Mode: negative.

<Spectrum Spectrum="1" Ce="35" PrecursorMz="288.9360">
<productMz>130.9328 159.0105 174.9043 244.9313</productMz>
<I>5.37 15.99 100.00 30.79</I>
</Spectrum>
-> Reads as inorganic or metal-containing ion. Estimated probability 0.65. Retention time: 9.3 min.

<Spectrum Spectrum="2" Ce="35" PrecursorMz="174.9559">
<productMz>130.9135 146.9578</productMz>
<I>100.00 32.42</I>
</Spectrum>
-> Reads as inorganic or metal-containing ion. A better scan would help confirm this. Estimated probability 0.78. The spectrum may be mixed. Retention time: 9.4 min.

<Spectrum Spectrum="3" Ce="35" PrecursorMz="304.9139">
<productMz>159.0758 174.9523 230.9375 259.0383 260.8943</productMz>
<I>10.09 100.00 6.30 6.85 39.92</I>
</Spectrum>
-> Reads as inorganic or metal-containing ion. Estimated probability 0.65. Retention time: 9.3 min.

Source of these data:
Mass spectrometer: LTQ-FT (Thermo Fisher Scientific)
Sample: blank or medium control
Study: LC-MS analysis of parsley
Accession: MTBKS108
